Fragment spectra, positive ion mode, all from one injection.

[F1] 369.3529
**VS (> 60 %)** 369.3531 [C27H45+ (precursor)]
**M (5–25 %)** 259.2468 [C19H31+], 247.2423 [C18H31+], 243.2167, 163.1470, 161.1350 [C12H17+], 149.1320, 147.1191 [C11H15+], 135.1189 [C10H15+], 133.1044, 109.1010 [C8H13+], 97.1006 [C7H13+], 95.0848 [C7H11+]
**W (≤ 5 %)** 367.3436, 292.3148, 287.2710, 273.2614 [C20H33+ (C7H12 lost)], 257.2308 [C19H29+], 246.2277, 233.2224, 229.1990 [C17H25+], 220.2197, 217.1975 [C16H25+], 207.2135 [C15H27+], 202.1788, 201.1654 [C15H21+], 193.1960 [C14H25+], 189.1616, 175.1518, 159.1143, 147.0732, 124.1204, 121.1026 [C9H13+], 107.0860 [C8H11+], 86.1027, 81.0627
Identity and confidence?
Tentatively Cholesterol, CC(C)CCCC(C)C1CCC2C3CC=C4CC(O)CCC4(C)C3CCC12C or a related isomer (C27H46O, [M+H-H2O]+). Class: Steroids and steroid derivatives. It comes off at 11.3 min.
Ranked candidates for C27H46O [M+H-H2O]+: Cholesterol, CC(C)CCCC(C)C1CCC2C3CC=C4CC(O)CCC4(C)C3CCC12C 22% | CCC(C)(C)CC(C)C1CCC2C3CC=C4CC(O)CCC4(C)C3CCC12C 4% | Allocholesterol, CC(C)CCCC(C)C1CCC2C3CCC4=CC(O)CCC4(C)C3CCC12C 3% | not listed 71%

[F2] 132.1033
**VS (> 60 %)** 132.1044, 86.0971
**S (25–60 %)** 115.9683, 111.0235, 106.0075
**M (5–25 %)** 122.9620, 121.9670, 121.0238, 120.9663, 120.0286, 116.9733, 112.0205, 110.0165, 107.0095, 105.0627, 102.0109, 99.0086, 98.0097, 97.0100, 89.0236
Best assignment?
Composition C6H14NO2+; not identified further. This scan alone may not settle the call. Some main peaks are unassigned, so the spectrum may be mixed. It comes off at 11.5 min.

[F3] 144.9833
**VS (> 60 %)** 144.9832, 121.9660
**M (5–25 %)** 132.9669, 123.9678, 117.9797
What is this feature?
Reads as inorganic or metal-containing ion. This scan alone may not settle the call. It comes off at 11.5 min.

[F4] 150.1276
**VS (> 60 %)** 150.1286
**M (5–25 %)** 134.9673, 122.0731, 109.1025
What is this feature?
Ion formula probably C10H16N+. It comes off at 11.2 min.

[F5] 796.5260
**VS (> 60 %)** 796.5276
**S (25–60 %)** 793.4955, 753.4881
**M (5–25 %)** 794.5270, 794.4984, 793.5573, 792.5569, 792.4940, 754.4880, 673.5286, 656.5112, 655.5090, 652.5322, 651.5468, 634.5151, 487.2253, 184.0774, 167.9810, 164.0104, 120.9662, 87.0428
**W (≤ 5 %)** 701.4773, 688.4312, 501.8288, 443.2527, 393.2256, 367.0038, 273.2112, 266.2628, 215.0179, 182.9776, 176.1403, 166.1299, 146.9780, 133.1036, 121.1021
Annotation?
Ion formula probably C45H76NNaO7P+. This ion alone may not settle the call. It comes off at 11.3 min.

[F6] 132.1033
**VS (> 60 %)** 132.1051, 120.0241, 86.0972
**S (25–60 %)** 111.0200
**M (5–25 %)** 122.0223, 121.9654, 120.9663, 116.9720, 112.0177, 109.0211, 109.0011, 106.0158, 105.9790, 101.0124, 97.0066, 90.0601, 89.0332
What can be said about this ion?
Precursor loses CH2O2 to 86.0972. Fragments with one fitting formula: 86.0972 C5H12N+. It comes off at 11.5 min.

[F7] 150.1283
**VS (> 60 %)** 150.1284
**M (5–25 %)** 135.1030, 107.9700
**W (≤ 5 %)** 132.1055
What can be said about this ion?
Ion formula probably C10H16N+. It comes off at 11.3 min.

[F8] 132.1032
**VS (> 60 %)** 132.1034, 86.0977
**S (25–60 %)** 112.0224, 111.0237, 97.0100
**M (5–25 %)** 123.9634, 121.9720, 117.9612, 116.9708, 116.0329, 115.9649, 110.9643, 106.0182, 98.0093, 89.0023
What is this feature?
Likely formula C6H13NO2 ([M+H]+, ion C6H14NO2+). Some main peaks are unassigned, so the spectrum may be mixed. It comes off at 11.4 min.

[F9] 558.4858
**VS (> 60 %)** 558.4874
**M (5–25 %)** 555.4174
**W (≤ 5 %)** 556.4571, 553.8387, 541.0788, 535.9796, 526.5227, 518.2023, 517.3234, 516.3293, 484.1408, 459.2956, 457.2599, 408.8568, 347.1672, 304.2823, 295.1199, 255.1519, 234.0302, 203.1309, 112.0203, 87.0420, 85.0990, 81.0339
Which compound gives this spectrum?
Composition C34H65NNaO3+; not identified further. This ion alone may not settle the call. It comes off at 11.3 min.

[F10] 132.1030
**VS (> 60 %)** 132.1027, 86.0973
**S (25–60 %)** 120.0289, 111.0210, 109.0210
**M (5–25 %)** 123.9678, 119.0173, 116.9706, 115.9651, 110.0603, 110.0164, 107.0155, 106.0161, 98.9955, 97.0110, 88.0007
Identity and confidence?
Ion formula probably C6H14NO2+. It comes off at 11.5 min.

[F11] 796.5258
**VS (> 60 %)** 796.5324 [C45H76NNaO7P+ (precursor)]
**S (25–60 %)** 793.4946, 753.4813, 652.5392, 651.5368, 184.0731
**M (5–25 %)** 794.4977, 793.4250, 792.5023, 755.4663, 754.4797 [C42H70NNaO7P+ (C3H6 lost)], 725.5656, 656.5190, 655.5720, 655.5067, 633.5234, 629.0637, 625.5201, 613.5179, 488.2263, 487.2255, 413.2643, 390.7351, 351.2541, 313.2706, 299.7476, 229.1392, 176.9960, 167.9822 [C4H4NNaO3P+], 164.0107, 157.1266, 131.0876 [C10H11+], 120.9669, 99.0814 [C6H11O+], 97.0668 [C6H9O+], 87.0438 [C4H7O2+]
What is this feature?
Ion formula probably C45H76NNaO7P+. This ion alone may not settle the call. It comes off at 11.3 min.

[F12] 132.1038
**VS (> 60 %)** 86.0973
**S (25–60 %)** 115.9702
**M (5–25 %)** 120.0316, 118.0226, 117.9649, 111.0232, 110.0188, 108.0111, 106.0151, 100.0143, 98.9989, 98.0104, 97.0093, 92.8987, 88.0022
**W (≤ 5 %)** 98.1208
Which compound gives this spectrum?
Composition C6H14NO2+; not identified further. This scan alone may not settle the call. Some main peaks are unassigned, so the spectrum may be mixed. It comes off at 11.2 min.

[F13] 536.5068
**VS (> 60 %)** 518.4971 [C34H64NO2+ (H2O lost)], 262.2561 [C18H32N+]
**S (25–60 %)** 519.4962
**M (5–25 %)** 533.3772, 500.4607, 488.4780, 282.2808 [C18H36NO+], 280.2715, 273.9385, 269.1913, 264.2479, 263.2564, 262.2112, 262.0343, 250.2510, 181.0525
**W (≤ 5 %)** 534.5788, 533.2009, 518.4059, 490.0205, 489.4831, 477.3001, 433.4072, 321.1397, 291.8076, 281.2796, 271.9822, 270.2411, 263.0440, 262.0931, 259.0815, 251.2555, 235.8274, 224.8991, 95.0864, 83.0843
Annotation?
Likely formula C34H65NO3 ([M+H]+, ion C34H66NO3+). Class: Sphingolipids. This scan alone may not settle the call. It comes off at 11.3 min.

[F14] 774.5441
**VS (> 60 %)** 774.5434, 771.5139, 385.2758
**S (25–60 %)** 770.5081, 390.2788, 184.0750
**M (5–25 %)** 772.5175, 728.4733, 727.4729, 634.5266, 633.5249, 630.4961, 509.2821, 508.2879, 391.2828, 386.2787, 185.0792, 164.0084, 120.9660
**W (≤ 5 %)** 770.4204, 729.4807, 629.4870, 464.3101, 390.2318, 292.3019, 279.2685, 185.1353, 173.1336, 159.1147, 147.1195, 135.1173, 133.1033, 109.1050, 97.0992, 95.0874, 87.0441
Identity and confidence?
Composition C45H77NO7P+; not identified further. It comes off at 11.3 min.

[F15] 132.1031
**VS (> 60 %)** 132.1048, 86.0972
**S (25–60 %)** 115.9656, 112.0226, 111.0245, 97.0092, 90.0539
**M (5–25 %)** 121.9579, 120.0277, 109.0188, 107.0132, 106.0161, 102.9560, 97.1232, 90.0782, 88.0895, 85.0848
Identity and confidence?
Precursor loses CH2O2 to 86.0972. Fragments with one fitting formula: 86.0972 C5H12N+. It comes off at 11.3 min.

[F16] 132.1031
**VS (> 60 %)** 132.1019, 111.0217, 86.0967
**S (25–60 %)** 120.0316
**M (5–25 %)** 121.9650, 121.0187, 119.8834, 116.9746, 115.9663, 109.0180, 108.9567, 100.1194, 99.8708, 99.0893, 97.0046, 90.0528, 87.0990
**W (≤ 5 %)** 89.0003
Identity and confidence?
Composition C6H14NO2+; not identified further. This scan alone may not settle the call. It comes off at 11.3 min.

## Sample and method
Species: Mus musculus
Mass spectrometer: Bruker impact HD (Q-TOF)
Preparation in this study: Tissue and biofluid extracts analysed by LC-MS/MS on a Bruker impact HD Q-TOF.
Treatment: saline (vehicle control)
Time: embryonic day 17.5
Material: fetal brain
Title: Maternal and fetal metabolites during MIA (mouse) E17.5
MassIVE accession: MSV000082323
